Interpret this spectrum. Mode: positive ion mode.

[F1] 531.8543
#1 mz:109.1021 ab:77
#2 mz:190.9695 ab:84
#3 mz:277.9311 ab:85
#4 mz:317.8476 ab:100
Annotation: Likely inorganic or metal-containing ion. tR 14.5 min. Collision energy 30.

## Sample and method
Organism listed for the study: Reticulitermes speratus
Acquired on: Q Exactive
This injection: organism: Reticulitermes speratus; isolate: QF_MT552; tissue: Queen food
